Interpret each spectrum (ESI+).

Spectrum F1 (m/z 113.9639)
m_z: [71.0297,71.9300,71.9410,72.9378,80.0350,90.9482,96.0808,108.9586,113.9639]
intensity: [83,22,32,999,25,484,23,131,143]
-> Probably not a sample metabolite as such: iron adduct ion, FeC2H4NO+. (p = 0.97). Observed at 399 s.

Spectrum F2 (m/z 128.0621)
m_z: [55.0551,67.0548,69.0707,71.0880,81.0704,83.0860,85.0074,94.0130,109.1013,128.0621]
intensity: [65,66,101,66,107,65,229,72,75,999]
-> Low-mass fragments fit 67.0548 C5H7+. Observed at 418 s.

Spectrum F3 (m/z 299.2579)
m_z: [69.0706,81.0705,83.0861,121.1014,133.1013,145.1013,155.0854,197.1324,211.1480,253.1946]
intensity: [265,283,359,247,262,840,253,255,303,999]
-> Composition C18H35O3+; not identified further. (p = 1.00). Observed at 432 s.
Annotated peaks: 145.1013 = C11H13+ loss of C7H22O3 | 133.1013 = C10H13+ loss of C8H22O3 | 121.1014 = C9H13+ loss of C9H22O3 | 83.0861 = C6H11+ | 81.0705 = C6H9+ | 69.0706 = C5H9+

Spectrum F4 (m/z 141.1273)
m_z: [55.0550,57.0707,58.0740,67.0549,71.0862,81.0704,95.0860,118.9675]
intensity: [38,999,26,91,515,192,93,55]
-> Composition C9H17O+; not identified further. (p = 1.00). Observed at 424 s.
Annotated peaks: 95.0860 = C7H11+ loss of C2H6O | 81.0704 = C6H9+ loss of C3H8O | 71.0862 = C5H11+ loss of C4H6O | 67.0549 = C5H7+ loss of C4H10O | 57.0707 = C4H9+ loss of C5H8O
Chance of each structure for C9H18O2 [M+H-H2O]+: Perlargonic acid, CCCCCCCCC(=O)O (0.30) | something else (0.70)

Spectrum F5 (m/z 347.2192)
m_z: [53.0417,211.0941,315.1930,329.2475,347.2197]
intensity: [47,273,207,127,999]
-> Best ion formula, uncertain: C19H32NaO4+. (p = 0.59). Observed at 416 s.
Annotated peaks: 347.2197 = C19H32NaO4+ (precursor) | 315.1930 = C18H28NaO3+ loss of CH4O | 211.0941 = C9H16NaO4+ loss of C10H16
Chance of each structure for C19H32O4 [M+Na]+: Pironetin, CC=CCC(C)C(OC)C(C)C(O)CC1OC(=O)C=CC1CC (0.35) | something else (0.65)

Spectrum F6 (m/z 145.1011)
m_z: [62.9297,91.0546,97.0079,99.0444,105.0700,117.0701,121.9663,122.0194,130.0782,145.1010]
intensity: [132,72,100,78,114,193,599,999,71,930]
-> Best ion formula, uncertain: C11H13+. May be an in-source fragment. Much of the strong signal is not assigned to this ion. Observed at 387 s.

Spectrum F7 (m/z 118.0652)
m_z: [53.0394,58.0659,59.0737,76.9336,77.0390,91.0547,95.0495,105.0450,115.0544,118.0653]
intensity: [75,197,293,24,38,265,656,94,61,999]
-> Composition C8H8N+; not identified further. Observed at 394 s.

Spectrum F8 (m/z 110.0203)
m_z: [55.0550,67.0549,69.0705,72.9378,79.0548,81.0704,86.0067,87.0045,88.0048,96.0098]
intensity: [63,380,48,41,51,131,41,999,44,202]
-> No confident match or formula. Observed at 397 s.

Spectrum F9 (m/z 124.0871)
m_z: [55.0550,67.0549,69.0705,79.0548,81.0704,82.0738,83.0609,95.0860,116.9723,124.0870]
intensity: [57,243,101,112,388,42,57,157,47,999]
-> Likely formula C6H9N3 ([M+H]+, ion C6H10N3+). Observed at 430 s.

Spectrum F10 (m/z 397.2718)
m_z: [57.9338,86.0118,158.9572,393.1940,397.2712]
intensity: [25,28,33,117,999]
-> Best ion formula, uncertain: C24H38NaO3+. This ion alone may not settle the call. Observed at 416 s.

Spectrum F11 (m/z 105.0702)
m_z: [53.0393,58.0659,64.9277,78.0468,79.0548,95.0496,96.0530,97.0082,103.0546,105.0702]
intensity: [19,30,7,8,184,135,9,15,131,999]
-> Composition C8H9+; not identified further. Observed at 393 s.

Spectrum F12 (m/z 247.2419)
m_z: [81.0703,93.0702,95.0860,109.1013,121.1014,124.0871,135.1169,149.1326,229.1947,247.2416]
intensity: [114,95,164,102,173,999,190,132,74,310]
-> Composition C18H31+; not identified further. Observed at 421 s.

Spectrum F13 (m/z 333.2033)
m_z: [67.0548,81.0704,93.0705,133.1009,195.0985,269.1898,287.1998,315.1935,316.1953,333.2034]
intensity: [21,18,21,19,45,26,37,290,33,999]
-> Best ion formula, uncertain: C18H30NaO4+. (p = 0.66). Observed at 383 s.
Annotated peaks: 333.2034 = C18H30NaO4+ (precursor) | 315.1935 = C18H28NaO3+ loss of H2O | 133.1009 = C10H13+ | 93.0705 = C7H9+ | 81.0704 = C6H9+ | 67.0548 = C5H7+

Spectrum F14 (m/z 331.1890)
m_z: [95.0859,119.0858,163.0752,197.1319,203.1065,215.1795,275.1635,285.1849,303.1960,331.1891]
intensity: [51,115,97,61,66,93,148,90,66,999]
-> Best ion formula, uncertain: C20H27O4+. (p = 0.80). Observed at 386 s.
Annotated peaks: 331.1891 = C20H27O4+ (precursor) | 303.1960 = C19H27O3+ loss of CO | 285.1849 = C19H25O2+ loss of CH2O2 | 215.1795 = C16H23+ loss of C4H4O4 | 203.1065 = C13H15O2+ loss of C7H12O2 | 163.0752 = C10H11O2+ loss of C10H16O2 | 119.0858 = C9H11+ | 95.0859 = C7H11+

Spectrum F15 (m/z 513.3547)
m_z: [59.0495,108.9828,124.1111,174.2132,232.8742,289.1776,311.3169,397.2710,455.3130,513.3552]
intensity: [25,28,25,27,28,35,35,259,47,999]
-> Best ion formula, uncertain: C30H50NaO5+. This ion alone may not settle the call. Observed at 424 s.

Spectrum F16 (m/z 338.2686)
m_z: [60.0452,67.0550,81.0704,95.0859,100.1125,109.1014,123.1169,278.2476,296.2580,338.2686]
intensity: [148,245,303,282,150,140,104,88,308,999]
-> Composition C20H36NO3+; not identified further. (p = 1.00). Observed at 409 s.
Annotated peaks: 338.2686 = C20H36NO3+ (precursor) | 278.2476 = C18H32NO+ loss of C2H4O2 | 123.1169 = C9H15+ | 109.1014 = C8H13+ | 100.1125 = C6H14N+ | 95.0859 = C7H11+ | 81.0704 = C6H9+ | 67.0550 = C5H7+ | 60.0452 = C2H6NO+

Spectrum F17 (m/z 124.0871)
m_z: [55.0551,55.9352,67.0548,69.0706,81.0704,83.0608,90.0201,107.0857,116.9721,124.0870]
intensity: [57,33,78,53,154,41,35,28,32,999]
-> Likely formula C6H9N3 ([M+H]+, ion C6H10N3+). Observed at 399 s.

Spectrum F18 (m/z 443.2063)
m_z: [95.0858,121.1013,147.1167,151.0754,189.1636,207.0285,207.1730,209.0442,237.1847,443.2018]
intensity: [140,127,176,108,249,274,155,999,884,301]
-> Low-mass fragments fit 147.1167 C11H15+, 121.1013 C9H13+, 95.0858 C7H11+. Observed at 379 s.

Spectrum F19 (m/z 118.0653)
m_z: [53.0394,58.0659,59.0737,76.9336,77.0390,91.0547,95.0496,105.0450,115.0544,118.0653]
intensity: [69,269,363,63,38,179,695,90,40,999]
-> Composition C8H8N+; not identified further. Observed at 430 s.

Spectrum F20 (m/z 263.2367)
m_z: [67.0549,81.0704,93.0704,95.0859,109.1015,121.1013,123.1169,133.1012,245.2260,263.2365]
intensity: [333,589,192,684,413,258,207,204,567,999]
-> Composition C18H31O+; not identified further. Likely class: Fatty Acyls. (p = 1.00). Observed at 390 s.
Annotated peaks: 263.2365 = C18H31O+ (precursor) | 245.2260 = C18H29+ loss of H2O | 133.1012 = C10H13+ loss of C8H18O | 123.1169 = C9H15+ loss of C9H16O | 121.1013 = C9H13+ loss of C9H18O | 109.1015 = C8H13+ loss of C10H18O | 95.0859 = C7H11+ loss of C11H20O | 93.0704 = C7H9+ loss of C11H22O | 81.0704 = C6H9+ loss of C12H22O | 67.0549 = C5H7+ loss of C13H24O

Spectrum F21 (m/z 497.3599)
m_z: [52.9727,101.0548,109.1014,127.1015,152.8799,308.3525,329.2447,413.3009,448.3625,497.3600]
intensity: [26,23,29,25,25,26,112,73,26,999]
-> Composition C30H50NaO4+; not identified further. A better scan would help confirm this. Observed at 432 s.

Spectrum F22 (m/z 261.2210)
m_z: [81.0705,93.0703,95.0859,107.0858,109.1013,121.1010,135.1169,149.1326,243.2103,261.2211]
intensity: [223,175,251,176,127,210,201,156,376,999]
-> A weak lead: FA 18:3, C18H30O2, [M+H-H2O]+. (p = 0.53). Observed at 415 s.
Annotated peaks: 261.2211 = C18H29O+ (precursor) | 243.2103 = C18H27+ loss of H2O | 149.1326 = C11H17+ loss of C7H12O | 135.1169 = C10H15+ loss of C8H14O | 121.1010 = C9H13+ loss of C9H16O | 109.1013 = C8H13+ loss of C10H16O | 107.0858 = C8H11+ loss of C10H18O | 95.0859 = C7H11+ loss of C11H18O | 93.0703 = C7H9+ loss of C11H20O | 81.0705 = C6H9+ loss of C12H20O

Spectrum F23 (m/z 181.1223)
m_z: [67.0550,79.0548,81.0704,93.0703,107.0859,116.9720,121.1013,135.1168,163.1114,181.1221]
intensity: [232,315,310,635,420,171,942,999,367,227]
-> [M+H]+ of C11H16O2, probably Dihydroactinidiolide, CC1(C)CCCC2(C)OC(=O)C=C12. Likely class: Benzofurans. (p = 0.80). Observed at 426 s.
Annotated peaks: 181.1221 = C11H17O2+ (precursor) | 163.1114 = C11H15O+ loss of H2O | 135.1168 = C10H15+ loss of CH2O2 | 121.1013 = C9H13+ loss of C2H4O2 | 107.0859 = C8H11+ loss of C3H6O2 | 93.0703 = C7H9+ loss of C4H8O2 | 81.0704 = C6H9+ loss of C5H8O2 | 79.0548 = C6H7+ loss of C5H10O2 | 67.0550 = C5H7+ loss of C6H10O2
Chance of each structure for C11H16O2 [M+H]+: Dihydroactinidiolide, CC1(C)CCCC2(C)OC(=O)C=C12 (0.80) | something else (0.20)

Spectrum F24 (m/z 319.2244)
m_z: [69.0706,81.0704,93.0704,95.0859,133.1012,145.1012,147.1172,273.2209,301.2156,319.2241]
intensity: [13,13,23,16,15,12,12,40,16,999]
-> Composition C18H32NaO3+; not identified further. This ion alone may not settle the call. (p = 0.96). Observed at 405 s.
Annotated peaks: 319.2241 = C18H32NaO3+ (precursor) | 147.1172 = C11H15+ loss of C7H17NaO3 | 145.1012 = C11H13+ loss of C7H19NaO3 | 133.1012 = C10H13+ loss of C8H19NaO3 | 95.0859 = C7H11+ | 93.0704 = C7H9+ | 81.0704 = C6H9+ | 69.0706 = C5H9+

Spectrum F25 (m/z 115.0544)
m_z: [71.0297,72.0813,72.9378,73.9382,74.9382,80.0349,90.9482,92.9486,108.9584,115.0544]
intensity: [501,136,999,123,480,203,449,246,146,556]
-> Not annotated. Observed at 418 s.

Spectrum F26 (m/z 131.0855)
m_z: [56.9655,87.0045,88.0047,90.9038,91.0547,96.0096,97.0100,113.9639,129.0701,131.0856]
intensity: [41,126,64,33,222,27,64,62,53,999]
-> Best ion formula, uncertain: C10H11+. Observed at 417 s.

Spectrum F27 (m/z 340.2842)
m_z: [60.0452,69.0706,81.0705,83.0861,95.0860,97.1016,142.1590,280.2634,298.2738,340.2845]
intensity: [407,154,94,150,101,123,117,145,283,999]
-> Likely formula C20H37NO3 ([M+H]+, ion C20H38NO3+). (p = 0.80). Observed at 431 s.
Annotated peaks: 340.2845 = C20H38NO3+ (precursor) | 298.2738 = C18H36NO2+ loss of C2H2O | 280.2634 = C18H34NO+ loss of C2H4O2 | 142.1590 = C9H20N+ loss of C11H18O3 | 97.1016 = C7H13+ | 95.0860 = C7H11+ | 83.0861 = C6H11+ | 81.0705 = C6H9+ | 69.0706 = C5H9+ | 60.0452 = C2H6NO+

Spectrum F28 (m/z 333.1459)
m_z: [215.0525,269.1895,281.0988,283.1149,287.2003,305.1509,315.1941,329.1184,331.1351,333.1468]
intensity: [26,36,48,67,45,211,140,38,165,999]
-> Best ion formula, uncertain: C20H22NaO3+. This ion alone may not settle the call. Observed at 381 s.

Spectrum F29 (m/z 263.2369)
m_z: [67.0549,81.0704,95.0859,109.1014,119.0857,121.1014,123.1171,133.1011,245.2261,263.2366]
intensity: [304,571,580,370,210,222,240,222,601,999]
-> Composition C18H31O+; not identified further. (p = 1.00). Observed at 432 s.
Annotated peaks: 263.2366 = C18H31O+ (precursor) | 245.2261 = C18H29+ loss of H2O | 133.1011 = C10H13+ loss of C8H18O | 123.1171 = C9H15+ loss of C9H16O | 121.1014 = C9H13+ loss of C9H18O | 119.0857 = C9H11+ loss of C9H20O | 109.1014 = C8H13+ loss of C10H18O | 95.0859 = C7H11+ loss of C11H20O | 81.0704 = C6H9+ loss of C12H22O | 67.0549 = C5H7+ loss of C13H24O

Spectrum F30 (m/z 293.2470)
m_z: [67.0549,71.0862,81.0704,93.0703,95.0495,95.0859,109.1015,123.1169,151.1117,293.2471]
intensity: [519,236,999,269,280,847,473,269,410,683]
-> A weak lead: FA 18:3 methyl ester, C19H32O2, [M+H]+. (p = 0.57). Observed at 417 s.
Annotated peaks: 293.2471 = C19H33O2+ (precursor) | 151.1117 = C10H15O+ loss of C9H18O | 123.1169 = C9H15+ loss of C10H18O2 | 109.1015 = C8H13+ loss of C11H20O2 | 95.0859 = C7H11+ loss of C12H22O2 | 95.0495 = C6H7O+ loss of C13H26O | 93.0703 = C7H9+ | 81.0704 = C6H9+ | 71.0862 = C5H11+ | 67.0549 = C5H7+

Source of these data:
Mass spectrometer: Q Exactive
Method: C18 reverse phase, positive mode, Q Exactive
Run type: blank
Data set: ONR Primary - Stool and Plasma
Repository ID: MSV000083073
